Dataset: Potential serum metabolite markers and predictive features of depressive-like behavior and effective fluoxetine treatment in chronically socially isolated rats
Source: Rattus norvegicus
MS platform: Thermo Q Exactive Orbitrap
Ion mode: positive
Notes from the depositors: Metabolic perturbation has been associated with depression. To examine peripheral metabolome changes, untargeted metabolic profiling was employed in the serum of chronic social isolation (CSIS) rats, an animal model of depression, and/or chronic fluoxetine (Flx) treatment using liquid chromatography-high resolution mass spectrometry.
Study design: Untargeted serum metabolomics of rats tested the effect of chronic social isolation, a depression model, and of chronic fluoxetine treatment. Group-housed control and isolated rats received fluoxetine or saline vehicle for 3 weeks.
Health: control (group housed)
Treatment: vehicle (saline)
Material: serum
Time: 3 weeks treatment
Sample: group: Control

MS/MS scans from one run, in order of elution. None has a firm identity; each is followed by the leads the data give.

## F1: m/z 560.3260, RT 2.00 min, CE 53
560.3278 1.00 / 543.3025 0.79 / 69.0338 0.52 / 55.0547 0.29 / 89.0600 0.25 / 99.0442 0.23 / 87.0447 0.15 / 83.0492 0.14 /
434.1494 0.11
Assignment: Losses from the precursor: NH3 to 543.3025. Tentative formulas, best first: C24H50NO13+, score 0.56; C37H42N3O2+, score 0.31. Top candidate: [M+NH4]+ of C24H46O13. Assuming C24H50NO13+: assigned ions: 543.3025 C24H47O13+, 99.0442 C5H7O2+, 89.0600 C4H9O2+, 87.0447 C4H7O2+, 83.0492 C5H7O+, 69.0338 C4H5O+, 55.0547 C4H7+. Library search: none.

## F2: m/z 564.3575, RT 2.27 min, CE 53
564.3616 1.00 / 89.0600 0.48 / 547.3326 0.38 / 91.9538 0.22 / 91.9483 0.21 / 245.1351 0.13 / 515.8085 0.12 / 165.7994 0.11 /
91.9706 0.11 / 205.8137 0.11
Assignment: [M+NH4]+ of C24H50O13, probably dodecaethylene glycol, OCCOCCOCCOCCOCCOCCOCCOCCOCCOCCOCCOCCO.

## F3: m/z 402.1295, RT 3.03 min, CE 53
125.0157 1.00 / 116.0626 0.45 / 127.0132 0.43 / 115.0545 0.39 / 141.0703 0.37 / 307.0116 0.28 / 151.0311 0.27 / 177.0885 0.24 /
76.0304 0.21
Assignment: No formula scored well. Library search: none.
